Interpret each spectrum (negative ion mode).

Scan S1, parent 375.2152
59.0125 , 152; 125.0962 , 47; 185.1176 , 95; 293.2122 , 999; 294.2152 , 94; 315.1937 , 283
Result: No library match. No confident formula. Precursor loses C2H4O2 to 315.1937. Energy setting: 27.5.

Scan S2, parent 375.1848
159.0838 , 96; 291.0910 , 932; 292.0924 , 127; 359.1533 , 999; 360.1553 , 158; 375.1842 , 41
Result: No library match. Tentative formulas, best first: C20H28N2O3P-, score 0.13. Energy setting: 27.5.

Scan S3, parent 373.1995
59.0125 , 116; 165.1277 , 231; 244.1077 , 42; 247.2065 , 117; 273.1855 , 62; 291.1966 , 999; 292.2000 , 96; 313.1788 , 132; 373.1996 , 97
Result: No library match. No confident formula. Precursor loses C2H4O2 to 313.1788. Energy setting: 27.5.

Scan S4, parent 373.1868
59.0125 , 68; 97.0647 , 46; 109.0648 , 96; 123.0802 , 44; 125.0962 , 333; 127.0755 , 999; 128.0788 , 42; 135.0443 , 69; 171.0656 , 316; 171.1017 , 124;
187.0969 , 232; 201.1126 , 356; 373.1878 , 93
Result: Ion formula C18H29O8-; adduct and structure open. Energy setting: 27.5.

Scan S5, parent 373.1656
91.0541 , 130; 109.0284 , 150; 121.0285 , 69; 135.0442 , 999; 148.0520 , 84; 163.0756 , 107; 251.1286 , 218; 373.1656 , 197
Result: Likely formula C21H26O6 ([M-H]-, ion C21H25O6-). Energy setting: 27.5.

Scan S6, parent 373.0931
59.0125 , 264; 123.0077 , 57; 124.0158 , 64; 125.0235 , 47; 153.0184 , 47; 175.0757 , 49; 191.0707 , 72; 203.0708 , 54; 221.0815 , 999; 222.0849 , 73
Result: Likely formula C19H18O8 ([M-H]-, ion C19H17O8-). Energy setting: 27.5.
Peak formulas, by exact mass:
- 191.0707 C11H11O3-
- 203.0708 C12H11O3-
- 221.0815 C12H13O4-

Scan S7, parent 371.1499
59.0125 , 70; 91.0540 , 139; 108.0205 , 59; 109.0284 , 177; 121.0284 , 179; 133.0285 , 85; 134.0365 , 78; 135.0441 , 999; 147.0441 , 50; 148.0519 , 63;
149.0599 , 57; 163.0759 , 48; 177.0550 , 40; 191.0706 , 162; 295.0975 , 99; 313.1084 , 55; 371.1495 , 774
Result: Likely formula C21H24O6 ([M-H]-, ion C21H23O6-). Energy setting: 27.5.

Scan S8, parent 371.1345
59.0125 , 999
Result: Best ion formula, uncertain: C17H23O9-. Energy setting: 27.5.

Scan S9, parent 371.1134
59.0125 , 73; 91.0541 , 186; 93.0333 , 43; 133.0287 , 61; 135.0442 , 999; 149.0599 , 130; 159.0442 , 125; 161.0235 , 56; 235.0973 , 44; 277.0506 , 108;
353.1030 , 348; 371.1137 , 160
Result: Likely formula C20H20O7 ([M-H]-, ion C20H19O7-). Energy setting: 27.5.

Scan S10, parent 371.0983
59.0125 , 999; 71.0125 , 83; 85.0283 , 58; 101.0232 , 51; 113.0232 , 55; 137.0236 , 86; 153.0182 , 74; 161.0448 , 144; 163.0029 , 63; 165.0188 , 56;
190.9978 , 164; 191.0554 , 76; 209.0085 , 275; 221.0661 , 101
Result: Likely formula C16H20O10 ([M-H]-, ion C16H19O10-). Energy setting: 27.5.

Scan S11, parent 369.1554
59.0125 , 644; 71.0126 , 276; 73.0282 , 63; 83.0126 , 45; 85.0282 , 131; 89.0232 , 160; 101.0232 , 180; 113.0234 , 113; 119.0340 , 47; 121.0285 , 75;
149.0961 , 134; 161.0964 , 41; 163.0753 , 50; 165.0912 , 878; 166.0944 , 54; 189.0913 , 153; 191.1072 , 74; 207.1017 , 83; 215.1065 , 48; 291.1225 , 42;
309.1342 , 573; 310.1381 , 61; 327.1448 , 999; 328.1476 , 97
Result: Ion formula C18H25O8-; adduct and structure open. Energy setting: 27.5.

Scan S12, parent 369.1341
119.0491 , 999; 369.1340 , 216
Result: Best ion formula, uncertain: C21H21O6-. Energy setting: 27.5.

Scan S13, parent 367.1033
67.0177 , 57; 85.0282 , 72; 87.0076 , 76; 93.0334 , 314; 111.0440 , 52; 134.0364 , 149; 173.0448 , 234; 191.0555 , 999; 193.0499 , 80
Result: Tentatively 3-O-Feruloylquinic acid, COc1cc(C=CC(=O)OC2CC(O)(C(=O)O)CC(O)C2O)ccc1O or a related isomer (C17H20O9, [M-H]-). This spectrum alone may not be enough to confirm it. Energy setting: 27.5.
Peak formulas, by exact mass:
- 173.0448 C7H9O5-
- 191.0555 C7H11O6-
Chance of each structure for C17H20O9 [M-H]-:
- 3-O-Feruloylquinic acid, COc1cc(C=CC(=O)OC2CC(O)(C(=O)O)CC(O)C2O)ccc1O 0.27
- 4-Feruloylquinic acid, COc1cc(C=CC(=O)OC2C(O)CC(O)(C(=O)O)CC2O)ccc1O 0.18
- COc1ccc(C=CC(=O)OC2C(O)CC(O)(C(=O)O)CC2O)cc1O 0.09
- COc1ccc(C=CC(=O)OC2CC(O)(C(=O)O)CC(O)C2O)cc1O 0.06
- Methyl chlorogenate, COC(=O)C1(O)CC(O)C(O)C(OC(=O)C=Cc2ccc(O)c(O)c2)C1 0.05
- not listed 0.35

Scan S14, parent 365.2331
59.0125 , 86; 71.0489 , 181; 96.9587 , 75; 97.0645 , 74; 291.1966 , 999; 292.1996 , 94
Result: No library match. Tentative formulas, best first: C21H33O5-, score 0.45. Energy setting: 27.5.

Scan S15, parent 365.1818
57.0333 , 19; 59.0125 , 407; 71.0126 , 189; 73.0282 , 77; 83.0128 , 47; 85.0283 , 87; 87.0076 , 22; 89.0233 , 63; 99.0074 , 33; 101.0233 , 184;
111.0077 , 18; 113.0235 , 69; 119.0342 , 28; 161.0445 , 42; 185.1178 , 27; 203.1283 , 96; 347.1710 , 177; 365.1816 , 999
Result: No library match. No confident formula. Precursor loses H2O to 347.1710, C6H10O5 to 203.1283. Energy setting: 27.5.

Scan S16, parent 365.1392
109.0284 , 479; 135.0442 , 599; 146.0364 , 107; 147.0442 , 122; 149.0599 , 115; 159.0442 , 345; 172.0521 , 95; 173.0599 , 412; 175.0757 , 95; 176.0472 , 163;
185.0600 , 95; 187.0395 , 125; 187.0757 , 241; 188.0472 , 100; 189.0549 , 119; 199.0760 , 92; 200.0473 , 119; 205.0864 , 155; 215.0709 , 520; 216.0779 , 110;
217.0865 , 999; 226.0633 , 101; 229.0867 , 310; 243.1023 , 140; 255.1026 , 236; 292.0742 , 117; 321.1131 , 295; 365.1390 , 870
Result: Likely formula C22H22O5 ([M-H]-, ion C22H21O5-). Energy setting: 27.5.
Peak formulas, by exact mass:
- 176.0472 C10H8O3-•
- 187.0395 C11H7O3-
- 188.0472 C11H8O3-•
- 199.0760 C13H11O2-
- 200.0473 C12H8O3-•
- 205.0864 C12H13O3-
- 215.0709 C13H11O3-
- 217.0865 C13H13O3-
- 226.0633 C14H10O3-•
- 229.0867 C14H13O3-
- 243.1023 C15H15O3-
- 255.1026 C16H15O3-
- 292.0742 C18H12O4-•
- 321.1131 C20H17O4- (C2H4O lost)
- 365.1390 precursor

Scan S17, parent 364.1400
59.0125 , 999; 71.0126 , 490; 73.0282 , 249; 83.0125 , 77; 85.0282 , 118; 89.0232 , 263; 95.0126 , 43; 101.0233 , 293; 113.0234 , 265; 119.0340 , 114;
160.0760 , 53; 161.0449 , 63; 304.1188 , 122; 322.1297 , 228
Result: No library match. No confident formula. Precursor loses C2H2O to 322.1297, C2H4O2 to 304.1188. Energy setting: 27.5.

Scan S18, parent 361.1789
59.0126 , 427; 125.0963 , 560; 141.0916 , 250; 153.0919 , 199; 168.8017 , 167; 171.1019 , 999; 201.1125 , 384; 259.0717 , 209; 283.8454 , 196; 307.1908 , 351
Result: Best ion formula, uncertain: C18H30ClO5-. Energy setting: 27.5.

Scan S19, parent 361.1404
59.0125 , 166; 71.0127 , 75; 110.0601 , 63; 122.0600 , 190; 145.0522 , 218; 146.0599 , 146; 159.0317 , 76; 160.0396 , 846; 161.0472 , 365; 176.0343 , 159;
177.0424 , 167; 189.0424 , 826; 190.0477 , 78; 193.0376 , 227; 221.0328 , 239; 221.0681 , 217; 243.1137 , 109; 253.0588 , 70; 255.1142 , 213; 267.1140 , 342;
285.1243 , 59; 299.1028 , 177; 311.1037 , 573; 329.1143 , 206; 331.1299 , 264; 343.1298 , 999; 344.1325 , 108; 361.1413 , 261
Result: Ion formula C18H21N2O6-; adduct and structure open. Energy setting: 27.5.

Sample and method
Organism listed for the study: Morus alba
Mass spectrometer: Q Exactive
Dataset: Reference metabolome of Morus alba, several tissues, redundant spectra removed
